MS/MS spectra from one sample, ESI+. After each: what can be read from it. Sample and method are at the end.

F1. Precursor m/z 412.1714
S (50-100%): 231.0978 [C9H15N2O5+], 203.1027 [C8H15N2O4+] | M (15-50%): 140.0707 [C7H10NO2+] | W (0-15%): 333.1085, 299.0369, 293.1134 [C14H17N2O5+], 247.1082, 232.1015, 213.0872, 204.1063, 187.0715, 185.0922 [C8H13N2O3+], 182.0813 [C9H12NO3+], 170.0449 [C7H8NO4+], 168.0657 [C8H10NO3+], 165.0549 [C9H9O3+], 159.0767, 141.0660, 136.0758 [C8H10NO+], 129.1023, 110.0714, 102.0550, 101.0710
ID: Tentatively Thr-Glu-Tyr, CC(O)C(N)C(=O)NC(CCC(=O)O)C(=O)NC(Cc1ccc(O)cc1)C(=O)O or a related isomer (C18H25N3O8, [M+H]+). Confidence 0.52. Eluted at 37 s.
Possible structures for C18H25N3O8 [M+H]+ (probability): Thr-Glu-Tyr, CC(O)C(N)C(=O)NC(CCC(=O)O)C(=O)NC(Cc1ccc(O)cc1)C(=O)O (0.25); none of these (0.75)

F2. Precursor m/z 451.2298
S (50-100%): 451.2304 [C20H31N6O6+ precursor] | M (15-50%): 434.2037 [C20H28N5O6+ loss of NH3], 304.1618 [C11H22N5O5+] | W (0-15%): 435.2069, 433.2214, 392.1817 [C19H26N3O6+ loss of CH5N3], 322.1880, 305.1649, 287.1353 [C11H19N4O5+], 286.1512 [C11H20N5O4+], 277.1186 [C14H17N2O4+], 269.1247 [C11H17N4O4+], 258.1566 [C10H20N5O3+], 252.0982, 245.1130, 242.1331, 241.1297 [C10H17N4O3+], 227.1029 [C10H15N2O4+], 226.1189 [C10H16N3O3+], 199.1079 [C9H15N2O3+], 175.1191 [C6H15N4O2+], 166.0865 [C9H12NO2+], 157.1086 [C6H13N4O+], 140.0819 [C6H10N3O+], 129.1023, 120.0808, 115.0867, 112.0870 [C5H10N3+]
ID: Tentatively Arg-Glu-Phe, NC(N)=NCCCC(N)C(=O)NC(CCC(=O)O)C(=O)NC(Cc1ccccc1)C(=O)O or a related isomer (C20H30N6O6, [M+H]+). Confidence 0.52. Eluted at 38 s.
Possible structures for C20H30N6O6 [M+H]+ (probability): Arg-Glu-Phe, NC(N)=NCCCC(N)C(=O)NC(CCC(=O)O)C(=O)NC(Cc1ccccc1)C(=O)O (0.22); none of these (0.78)

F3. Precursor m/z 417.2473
S (50-100%): 417.2465 [C17H33N6O6+ precursor] | M (15-50%): 304.1627 [C11H22N5O5+], 185.1650 [C10H21N2O+], 129.1024 | W (0-15%): 400.2194 [C17H30N5O6+ loss of NH3], 288.2031 [C12H26N5O3+], 287.1357 [C11H19N4O5+], 286.1519 [C11H20N5O4+], 253.0938 [C12H15NO5+•], 247.1292 [C10H19N2O5+], 243.1346 [C11H19N2O4+], 241.1294 [C10H17N4O3+], 229.1550 [C11H21N2O3+], 225.0985 [C9H13N4O3+], 215.1392 [C10H19N2O3+], 213.1599 [C11H21N2O2+], 205.0823 [C7H13N2O5+], 199.1805 [C11H23N2O+], 189.1235 [C8H17N2O3+], 175.1191 [C6H15N4O2+], 171.1130 [C8H15N2O2+], 157.1086 [C6H13N4O+], 156.0770 [C6H10N3O2+], 148.0605 [C5H10NO4+], 147.1129 [C6H15N2O2+], 143.1181 [C7H15N2O+], 130.0864 [C6H12NO2+], 110.0714 [C5H8N3+]
ID: Likely formula C17H32N6O6 ([M+H]+, ion C17H33N6O6+). Confidence 0.84. Eluted at 38 s.

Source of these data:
Sample origin: Mycobacterium sp. YR782
Instrument: Q Exactive
Study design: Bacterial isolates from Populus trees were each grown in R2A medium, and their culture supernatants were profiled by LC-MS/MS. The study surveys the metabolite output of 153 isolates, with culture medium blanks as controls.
Medium: R2A
Material: culture supernatant
Strain: Mycobacterium sp. YR782
Method: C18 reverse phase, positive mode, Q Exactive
Extract: methanol-water (1:1)
Data set: Populus trees 153 microbial isolates
